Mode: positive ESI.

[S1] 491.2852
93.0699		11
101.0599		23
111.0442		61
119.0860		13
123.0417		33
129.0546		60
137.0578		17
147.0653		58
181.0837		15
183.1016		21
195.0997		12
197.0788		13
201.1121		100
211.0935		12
The ion is C24H43O10+. RT = 8.1 min.
Annotated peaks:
- 93.0699 C7H9+
- 101.0599 C5H9O2+
- 111.0442 C6H7O2+
- 119.0860 C9H11+
- 129.0546 C6H9O3+
- 147.0653 C6H11O4+
- 183.1016 C10H15O3+
- 201.1121 C10H17O4+

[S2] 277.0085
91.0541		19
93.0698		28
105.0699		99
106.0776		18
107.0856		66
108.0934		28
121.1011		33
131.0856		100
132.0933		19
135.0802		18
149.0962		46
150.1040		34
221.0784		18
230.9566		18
Formula: undetermined. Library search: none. RT = 9.2 min

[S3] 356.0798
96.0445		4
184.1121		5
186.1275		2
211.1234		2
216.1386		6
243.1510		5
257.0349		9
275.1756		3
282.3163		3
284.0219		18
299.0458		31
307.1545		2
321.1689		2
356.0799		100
Formula candidates: C15H18NO7S+ (score 0.80, explains 52%); C18H15ClN3O3+ (score 0.11, explains 50%). Assuming C15H18NO7S+: assigned ions: 284.0219 C11H10NO6S+, 216.1386 C14H18NO+, 186.1275 C13H16N+, 184.1121 C13H14N+, 96.0445 C5H6NO+. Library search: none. RT = 8.9 min

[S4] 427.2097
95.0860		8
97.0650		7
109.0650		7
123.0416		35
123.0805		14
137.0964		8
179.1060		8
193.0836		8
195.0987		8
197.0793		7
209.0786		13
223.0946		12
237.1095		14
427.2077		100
Tentative composition C23H32NaO6+. RT = 9.0 min.
Annotated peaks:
- 95.0860 C7H11+
- 97.0650 C6H9O+
- 109.0650 C7H9O+
- 123.0416 C5H8NaO2+
- 123.0805 C8H11O+
- 137.0964 C9H13O+
- 179.1060 C11H15O2+
- 193.0836 C9H14NaO3+
- 195.0987 C9H16NaO3+
- 197.0793 C8H14NaO4+
- 209.0786 C9H14NaO4+
- 223.0946 C10H16NaO4+
- 237.1095 C11H18NaO4+
- 427.2077 C23H32NaO6+ (precursor)

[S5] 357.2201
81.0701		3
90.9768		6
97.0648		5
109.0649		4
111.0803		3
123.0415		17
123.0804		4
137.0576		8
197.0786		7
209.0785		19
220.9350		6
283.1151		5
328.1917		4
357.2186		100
Low-mass fragments fit 123.0804 C8H11O+, 111.0803 C7H11O+, 109.0649 C7H9O+, 97.0648 C6H9O+, 81.0701 C6H9+. Formula: undetermined. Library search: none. RT = 8.7 min

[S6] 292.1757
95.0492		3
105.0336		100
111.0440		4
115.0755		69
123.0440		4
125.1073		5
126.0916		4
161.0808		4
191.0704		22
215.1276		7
Formula candidates: C13H26NO6+ (score 0.71, explains 78%). Assuming C13H26NO6+: main product ions: 215.1276 C11H19O4+, 115.0755 C6H11O2+, 105.0336 C7H5O+. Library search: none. RT = 8.2 min

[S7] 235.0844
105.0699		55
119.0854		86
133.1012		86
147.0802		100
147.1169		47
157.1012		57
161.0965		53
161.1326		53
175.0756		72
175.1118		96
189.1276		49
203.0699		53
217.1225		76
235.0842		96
Low-mass fragments fit 119.0854 C9H11+, 105.0699 C8H9+. Formula: undetermined. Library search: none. RT = 8.3 min

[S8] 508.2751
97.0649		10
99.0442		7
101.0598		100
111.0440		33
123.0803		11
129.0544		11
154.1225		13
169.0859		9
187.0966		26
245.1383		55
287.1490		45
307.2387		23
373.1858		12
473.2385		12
C23H42NO11+; most likely C23H38O11 as [M+NH4]+. No structure assigned. RT = 8.9 min.
Annotated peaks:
- 97.0649 C6H9O+
- 99.0442 C5H7O2+
- 101.0598 C5H9O2+
- 111.0440 C6H7O2+
- 123.0803 C8H11O+
- 129.0544 C6H9O3+
- 154.1225 C9H16NO+
- 169.0859 C9H13O3+
- 187.0966 C9H15O4+
- 245.1383 C12H21O5+
- 287.1490 C14H23O6+
- 373.1858 C18H29O8+
- 473.2385 C23H37O10+

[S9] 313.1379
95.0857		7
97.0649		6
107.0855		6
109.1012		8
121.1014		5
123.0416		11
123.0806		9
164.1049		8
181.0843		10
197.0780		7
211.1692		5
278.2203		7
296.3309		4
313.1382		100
Low-mass fragments fit 123.0806 C8H11O+, 121.1014 C9H13+, 109.1012 C8H13+, 107.0855 C8H11+, 97.0649 C6H9O+, 95.0857 C7H11+. Formula: undetermined. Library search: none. RT = 9.3 min

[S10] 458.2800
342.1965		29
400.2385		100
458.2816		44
Formula candidates: C29H36N3O2+ (score 0.67, explains 76%). The first would be C29H35N3O2 as [M+H]+. Assuming C29H36N3O2+: peaks explained: 400.2385 C26H30N3O+, 342.1965 C23H24N3+. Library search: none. RT = 8.7 min

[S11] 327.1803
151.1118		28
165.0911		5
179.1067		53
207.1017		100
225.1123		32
C17H27O6+; most likely C17H26O6 as [M+H]+. No structure assigned. RT = 8.1 min.
Annotated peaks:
- 151.1118 C10H15O+
- 165.0911 C10H13O2+
- 179.1067 C11H15O2+
- 207.1017 C12H15O3+
- 225.1123 C12H17O4+

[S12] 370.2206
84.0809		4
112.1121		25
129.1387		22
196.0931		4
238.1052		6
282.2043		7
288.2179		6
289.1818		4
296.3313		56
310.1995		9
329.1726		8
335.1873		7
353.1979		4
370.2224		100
Precursor loses C2H4O2 to 310.1995. Low-mass fragments fit 129.1387 C7H17N2+, 112.1121 C7H14N+, 84.0809 C5H10N+. Formula: undetermined. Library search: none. RT = 7.9 min

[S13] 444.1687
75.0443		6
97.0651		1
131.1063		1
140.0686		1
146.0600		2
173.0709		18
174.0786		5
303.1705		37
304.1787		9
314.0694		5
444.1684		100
Tentative composition C23H27ClN3O4+. RT = 9.0 min.
Annotated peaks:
- 75.0443 C3H7O2+
- 146.0600 C9H8NO+
- 173.0709 C10H9N2O+
- 174.0786 C7H13ClN3+
- 303.1705 C17H23N2O3+
- 304.1787 C17H24N2O3+•
- 314.0694 C16H13ClN3O2+
- 444.1684 C23H27ClN3O4+ (precursor)

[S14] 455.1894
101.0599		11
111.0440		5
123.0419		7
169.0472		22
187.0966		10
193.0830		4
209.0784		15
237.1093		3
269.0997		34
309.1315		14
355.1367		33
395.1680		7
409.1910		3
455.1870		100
C20H32NaO10+; most likely C20H32O10 as [M+Na]+. No structure assigned. Another ion of the same compound would help confirm this. RT = 8.4 min.
Annotated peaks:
- 101.0599 C5H9O2+
- 111.0440 C6H7O2+
- 123.0419 C5H8NaO2+
- 169.0472 C6H10NaO4+
- 187.0966 C9H15O4+
- 193.0830 C9H14NaO3+
- 209.0784 C9H14NaO4+
- 237.1093 C11H18NaO4+
- 269.0997 C11H18NaO6+
- 309.1315 C14H22NaO6+
- 355.1367 C15H24NaO8+
- 395.1680 C18H28NaO8+
- 455.1870 C20H32NaO10+ (precursor)

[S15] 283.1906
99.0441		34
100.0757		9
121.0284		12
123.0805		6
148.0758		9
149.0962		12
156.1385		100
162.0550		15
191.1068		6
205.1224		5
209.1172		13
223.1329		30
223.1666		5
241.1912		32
Tentative composition C16H27O4+. RT = 8.2 min

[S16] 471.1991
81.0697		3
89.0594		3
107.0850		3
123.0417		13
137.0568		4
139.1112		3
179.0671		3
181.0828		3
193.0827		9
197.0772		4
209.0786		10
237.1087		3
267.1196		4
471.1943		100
Low-mass fragments fit 89.0594 C4H9O2+, 81.0697 C6H9+. Formula: undetermined. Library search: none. RT = 8.8 min

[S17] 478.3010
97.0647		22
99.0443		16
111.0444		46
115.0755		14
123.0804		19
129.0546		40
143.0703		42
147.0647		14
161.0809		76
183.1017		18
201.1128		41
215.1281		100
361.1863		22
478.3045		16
C23H44NO9+; most likely C23H40O9 as [M+NH4]+. No structure assigned. RT = 8.8 min.
Annotated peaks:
- 97.0647 C6H9O+
- 99.0443 C5H7O2+
- 111.0444 C6H7O2+
- 115.0755 C6H11O2+
- 123.0804 C8H11O+
- 129.0546 C6H9O3+
- 143.0703 C7H11O3+
- 147.0647 C6H11O4+
- 161.0809 C7H13O4+
- 183.1017 C10H15O3+
- 201.1128 C10H17O4+
- 215.1281 C11H19O4+
- 361.1863 C17H29O8+
- 478.3045 C23H44NO9+ (precursor)

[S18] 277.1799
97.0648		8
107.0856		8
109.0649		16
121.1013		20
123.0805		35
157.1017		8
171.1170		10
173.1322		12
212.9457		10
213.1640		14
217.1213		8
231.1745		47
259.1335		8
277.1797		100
[M+H]+ of C17H24O3; best candidate, uncertain: 13-Keto-8(14)-Podocarpen-18-oic acid, CC1(C(=O)O)CCCC2(C)C3CCC(=O)C=C3CCC12. RT = 8.0 min.
Annotated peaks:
- 97.0648 C6H9O+
- 107.0856 C8H11+
- 109.0649 C7H9O+
- 121.1013 C9H13+
- 123.0805 C8H11O+
- 157.1017 C12H13+
- 171.1170 C13H15+
- 173.1322 C13H17+
- 213.1640 C16H21+
- 231.1745 C16H23O+
- 277.1797 C17H25O3+ (precursor)
Ranked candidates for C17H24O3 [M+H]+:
- 13-Keto-8(14)-Podocarpen-18-oic acid, CC1(C(=O)O)CCCC2(C)C3CCC(=O)C=C3CCC12, p=0.58
- CC1(C(=O)O)CCC2C(CCC3=CC(=O)CCC32C)C1, p=0.04
- CC(C)=C1CC(C)(C(=O)O)C23CCCC12CC(=O)CC3, p=0.03
- something else, p=0.35

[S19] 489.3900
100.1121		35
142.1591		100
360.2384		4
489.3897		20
Formula candidates: C26H53N2O6+ (score 0.81, explains 88%). The first would be C26H52N2O6 as [M+H]+. Assuming C26H53N2O6+: fragment formulas: 142.1591 C9H20N+, 100.1121 C6H14N+. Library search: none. RT = 8.6 min

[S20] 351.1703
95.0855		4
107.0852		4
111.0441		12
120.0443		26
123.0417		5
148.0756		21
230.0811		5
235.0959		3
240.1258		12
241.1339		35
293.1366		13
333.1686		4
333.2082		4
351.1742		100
Formula candidates: C21H23N2O3+ (score 0.79, explains 71%). The first would be C21H22N2O3 as [M+H]+. Assuming C21H23N2O3+: fragment formulas: 241.1339 C15H17N2O+, 230.0811 C13H12NO3+, 148.0756 C9H10NO+, 120.0443 C7H6NO+, 111.0441 C6H7O2+, 107.0852 C8H11+, 95.0855 C7H11+. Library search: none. RT = 8.4 min

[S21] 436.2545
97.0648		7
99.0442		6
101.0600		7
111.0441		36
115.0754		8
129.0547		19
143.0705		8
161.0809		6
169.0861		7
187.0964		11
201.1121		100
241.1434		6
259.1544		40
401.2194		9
[M+NH4]+ of C20H34O9; probably (AA-BD)2 linear, O=C(O)CCCCC(=O)OCCCCOC(=O)CCCCC(=O)OCCCCO or a near isomer. RT = 8.5 min.
Annotated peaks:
- 97.0648 C6H9O+
- 99.0442 C5H7O2+
- 101.0600 C5H9O2+
- 111.0441 C6H7O2+
- 115.0754 C6H11O2+
- 129.0547 C6H9O3+
- 143.0705 C7H11O3+
- 161.0809 C7H13O4+
- 169.0861 C9H13O3+
- 187.0964 C9H15O4+
- 201.1121 C10H17O4+
- 241.1434 C13H21O4+
- 259.1544 C13H23O5+

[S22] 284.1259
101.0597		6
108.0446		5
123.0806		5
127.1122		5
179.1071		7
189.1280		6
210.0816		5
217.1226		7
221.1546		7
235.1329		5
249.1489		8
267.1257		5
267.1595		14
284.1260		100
Low-mass fragments fit 127.1122 C8H15O+, 123.0806 C8H11O+, 108.0446 C6H6NO+, 101.0597 C5H9O2+. Formula: undetermined. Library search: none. RT = 8.9 min

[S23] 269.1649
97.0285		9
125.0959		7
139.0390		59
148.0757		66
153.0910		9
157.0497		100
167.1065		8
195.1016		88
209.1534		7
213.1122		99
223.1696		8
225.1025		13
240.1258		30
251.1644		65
Low-mass fragments fit 125.0959 C8H13O+. Formula: undetermined. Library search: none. RT = 9.3 min

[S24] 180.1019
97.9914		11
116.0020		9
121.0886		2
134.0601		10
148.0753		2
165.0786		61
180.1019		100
[M+H]+ of C10H13NO2; best candidate, uncertain: ethyl 4-(methylamino)benzoate, CCOC(=O)c1ccc(NC)cc1. Class: Benzene and substituted derivatives. RT = 8.6 min.
Annotated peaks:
- 134.0601 C8H8NO+
- 165.0786 C9H11NO2+•
- 180.1019 C10H14NO2+ (precursor)
Ranked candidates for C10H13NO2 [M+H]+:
- ethyl 4-(methylamino)benzoate, CCOC(=O)c1ccc(NC)cc1, p=0.57
- methyl 4-(dimethylamino)benzoate, COC(=O)c1ccc(N(C)C)cc1, p=0.04
- something else, p=0.39

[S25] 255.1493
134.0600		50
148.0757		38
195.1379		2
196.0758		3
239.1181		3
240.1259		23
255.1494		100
[M+H]+ of C16H18N2O; best candidate, uncertain: N,N-dimethyl-4-[4-(methylamino)benzoyl]aniline, CNc1ccc(C(=O)c2ccc(N(C)C)cc2)cc1. RT = 8.9 min.
Annotated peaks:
- 134.0600 C8H8NO+
- 148.0757 C9H10NO+
- 196.0758 C13H10NO+
- 239.1181 C15H15N2O+
- 240.1259 C15H16N2O+•
- 255.1494 C16H19N2O+ (precursor)
Ranked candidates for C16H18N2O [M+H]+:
- N,N-dimethyl-4-[4-(methylamino)benzoyl]aniline, CNc1ccc(C(=O)c2ccc(N(C)C)cc2)cc1, p=0.64
- something else, p=0.36

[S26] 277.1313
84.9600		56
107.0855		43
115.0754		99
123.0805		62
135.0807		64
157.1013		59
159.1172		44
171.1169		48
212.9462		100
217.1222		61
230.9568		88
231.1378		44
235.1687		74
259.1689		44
Low-mass fragments fit 171.1169 C13H15+, 159.1172 C12H15+, 157.1013 C12H13+, 135.0807 C9H11O+, 123.0805 C8H11O+, 115.0754 C6H11O2+, 107.0855 C8H11+. Formula: undetermined. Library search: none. RT = 9.0 min

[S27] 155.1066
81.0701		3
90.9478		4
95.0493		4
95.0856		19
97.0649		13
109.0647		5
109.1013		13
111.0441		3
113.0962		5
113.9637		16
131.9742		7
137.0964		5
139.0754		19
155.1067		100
C9H15O2+; most likely C9H14O2 as [M+H]+. No structure assigned. RT = 9.3 min.
Annotated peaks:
- 81.0701 C6H9+
- 95.0493 C6H7O+
- 95.0856 C7H11+
- 97.0649 C6H9O+
- 109.0647 C7H9O+
- 109.1013 C8H13+
- 111.0441 C6H7O2+
- 113.0962 C7H13O+
- 137.0964 C9H13O+
- 139.0754 C8H11O2+
- 155.1067 C9H15O2+ (precursor)
Ranked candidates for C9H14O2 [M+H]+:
- 4-Oxo-2-nonenal, CCCCCC(=O)C=CC=O, p=0.06
- 5-pentyl-3H-furan-2-one, CCCCCC1=CCC(=O)O1, p=0.06
- 2-propan-2-ylcyclohexane-1,4-dione, CC(C)C1CC(=O)CCC1=O, p=0.03
- something else, p=0.85

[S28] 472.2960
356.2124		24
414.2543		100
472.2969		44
C30H38N3O2+; most likely C30H37N3O2 as [M+H]+. No structure assigned. RT = 9.2 min.
Annotated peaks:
- 356.2124 C24H26N3+
- 414.2543 C27H32N3O+
- 472.2969 C30H38N3O2+ (precursor)

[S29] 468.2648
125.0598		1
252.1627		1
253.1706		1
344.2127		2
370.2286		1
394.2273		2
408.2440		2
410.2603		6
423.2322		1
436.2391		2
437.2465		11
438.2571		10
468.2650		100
Precursor loses CH4O to 436.2391, C2H4O2 to 408.2440. Low-mass fragments fit 125.0598 C7H9O2+. Formula: undetermined. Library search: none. RT = 9.3 min

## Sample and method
Source given for the study: environmental samples
Mass spectrometer: Q Exactive
Study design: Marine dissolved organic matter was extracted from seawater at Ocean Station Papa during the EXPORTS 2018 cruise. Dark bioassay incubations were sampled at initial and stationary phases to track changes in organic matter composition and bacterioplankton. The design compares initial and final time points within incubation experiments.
Run details: setting: dark incubation experiment; material: seawater dissolved organic matter extract; extract: PPL solid-phase extraction, methanol eluate
Study: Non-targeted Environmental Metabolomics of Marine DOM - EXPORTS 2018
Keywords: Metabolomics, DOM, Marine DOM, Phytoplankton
